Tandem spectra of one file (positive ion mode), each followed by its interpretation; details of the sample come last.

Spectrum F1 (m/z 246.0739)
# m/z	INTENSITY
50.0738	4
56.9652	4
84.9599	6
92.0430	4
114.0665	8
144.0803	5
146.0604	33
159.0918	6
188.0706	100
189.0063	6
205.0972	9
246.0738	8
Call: Tentative composition C11H13NNaO4+. This ion alone may not settle the call. Estimated probability 0.58. RT = 1.0 min

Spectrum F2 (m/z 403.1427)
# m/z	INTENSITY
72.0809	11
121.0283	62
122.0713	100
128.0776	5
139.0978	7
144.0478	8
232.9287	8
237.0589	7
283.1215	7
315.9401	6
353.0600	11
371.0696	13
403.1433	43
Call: By mass alone: 139.0978 C6H11N4+, 122.0713 C6H8N3+, 72.0809 C4H10N+. Ranked ion formulas (unconfirmed): C19H23N4O4S+ 0.40. RT = 2.3 min

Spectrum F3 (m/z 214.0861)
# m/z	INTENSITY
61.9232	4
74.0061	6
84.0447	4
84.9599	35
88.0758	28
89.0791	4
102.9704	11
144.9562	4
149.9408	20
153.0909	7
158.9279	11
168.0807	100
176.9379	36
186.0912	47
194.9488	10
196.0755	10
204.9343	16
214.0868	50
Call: Losses from the precursor: CO to 186.0912, CH2O2 to 168.0807. Fragment formulas: 196.0755 C13H10NO+, 186.0912 C12H12NO+, 168.0807 C12H10N+, 84.0447 C4H6NO+. Ion C13H12NO2+, likely [M+H]+ of C13H11NO2; structure open. RT = 2.7 min

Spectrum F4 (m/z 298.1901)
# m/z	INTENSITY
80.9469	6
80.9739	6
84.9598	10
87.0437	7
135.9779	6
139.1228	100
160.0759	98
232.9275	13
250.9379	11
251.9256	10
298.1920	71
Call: By mass alone: 139.1228 C8H15N2+, 87.0437 C4H7O2+. RT = 2.9 min

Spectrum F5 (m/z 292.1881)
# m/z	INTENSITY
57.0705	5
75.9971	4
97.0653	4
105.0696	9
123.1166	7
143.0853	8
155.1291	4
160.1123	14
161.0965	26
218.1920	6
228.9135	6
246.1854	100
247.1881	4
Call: By mass alone: 123.1166 C9H15+, 57.0705 C4H9+. RT = 3.6 min

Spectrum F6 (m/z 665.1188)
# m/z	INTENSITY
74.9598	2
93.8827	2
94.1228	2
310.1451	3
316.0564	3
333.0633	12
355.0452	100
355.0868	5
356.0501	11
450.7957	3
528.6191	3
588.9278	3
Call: Ranked ion formulas (unconfirmed): C29H29O16S+ 0.16. RT = 3.6 min

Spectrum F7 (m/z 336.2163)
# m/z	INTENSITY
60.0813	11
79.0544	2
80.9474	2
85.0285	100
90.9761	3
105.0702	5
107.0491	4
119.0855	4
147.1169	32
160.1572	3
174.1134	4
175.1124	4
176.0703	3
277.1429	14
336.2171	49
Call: Losses from the precursor: C3H9N to 277.1429. Assigned ions: 147.1169 C11H15+, 85.0285 C4H5O2+. A weak lead: CAR 12:4, C19H29NO4, [M+H]+. Estimated probability 0.63. RT = 4.0 min

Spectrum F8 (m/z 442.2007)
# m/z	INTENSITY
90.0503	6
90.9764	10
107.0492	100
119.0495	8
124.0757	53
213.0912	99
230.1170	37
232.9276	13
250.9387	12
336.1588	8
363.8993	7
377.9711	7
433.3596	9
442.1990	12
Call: Fragments: 230.1170 C14H16NO2+, 213.0912 C14H13O2+, 124.0757 C7H10NO+, 107.0492 C7H7O+. Tentative composition C28H28NO4+. Estimated probability 0.68. RT = 4.1 min

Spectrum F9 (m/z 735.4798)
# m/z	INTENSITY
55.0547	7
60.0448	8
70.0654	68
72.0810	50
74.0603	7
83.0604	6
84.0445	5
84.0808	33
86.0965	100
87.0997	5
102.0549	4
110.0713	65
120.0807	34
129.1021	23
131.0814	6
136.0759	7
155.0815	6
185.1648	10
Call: By mass alone: 110.0713 C5H8N3+, 86.0965 C5H12N+, 70.0654 C4H8N+. RT = 4.3 min

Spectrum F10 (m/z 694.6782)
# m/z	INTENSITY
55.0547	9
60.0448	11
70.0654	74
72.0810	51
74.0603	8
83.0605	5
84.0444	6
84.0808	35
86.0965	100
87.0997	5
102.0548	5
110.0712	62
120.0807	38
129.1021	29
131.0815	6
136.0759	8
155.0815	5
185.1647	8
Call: By mass alone: 110.0712 C5H8N3+, 86.0965 C5H12N+, 70.0654 C4H8N+. RT = 4.3 min

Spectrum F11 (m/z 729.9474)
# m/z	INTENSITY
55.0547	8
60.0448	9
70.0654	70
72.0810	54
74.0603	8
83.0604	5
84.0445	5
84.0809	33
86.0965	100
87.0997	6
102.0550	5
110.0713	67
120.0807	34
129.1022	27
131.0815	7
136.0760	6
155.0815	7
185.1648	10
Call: By mass alone: 110.0713 C5H8N3+, 86.0965 C5H12N+, 70.0654 C4H8N+. RT = 4.4 min

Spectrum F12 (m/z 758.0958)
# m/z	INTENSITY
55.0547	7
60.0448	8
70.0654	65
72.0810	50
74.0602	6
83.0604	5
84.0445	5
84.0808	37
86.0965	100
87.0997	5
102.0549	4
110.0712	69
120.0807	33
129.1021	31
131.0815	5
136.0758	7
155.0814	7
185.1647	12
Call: By mass alone: 110.0712 C5H8N3+, 86.0965 C5H12N+, 70.0654 C4H8N+. RT = 4.4 min

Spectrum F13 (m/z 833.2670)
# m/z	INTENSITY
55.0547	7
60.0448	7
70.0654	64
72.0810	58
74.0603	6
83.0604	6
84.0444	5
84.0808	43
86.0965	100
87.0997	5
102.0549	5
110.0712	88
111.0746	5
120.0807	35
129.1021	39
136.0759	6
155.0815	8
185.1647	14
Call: By mass alone: 110.0712 C5H8N3+, 86.0965 C5H12N+, 70.0654 C4H8N+. RT = 4.4 min

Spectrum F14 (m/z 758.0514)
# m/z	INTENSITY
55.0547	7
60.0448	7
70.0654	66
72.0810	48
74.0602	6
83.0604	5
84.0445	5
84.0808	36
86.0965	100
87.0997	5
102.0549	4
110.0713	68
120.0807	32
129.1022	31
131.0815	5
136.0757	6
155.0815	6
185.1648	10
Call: By mass alone: 110.0713 C5H8N3+, 86.0965 C5H12N+, 70.0654 C4H8N+. RT = 4.4 min

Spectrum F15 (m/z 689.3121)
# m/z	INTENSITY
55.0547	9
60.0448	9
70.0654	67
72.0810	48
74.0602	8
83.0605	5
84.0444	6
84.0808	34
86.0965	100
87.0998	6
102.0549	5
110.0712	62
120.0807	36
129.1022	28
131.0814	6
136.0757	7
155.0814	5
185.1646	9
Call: By mass alone: 110.0712 C5H8N3+, 86.0965 C5H12N+, 70.0654 C4H8N+. RT = 4.4 min
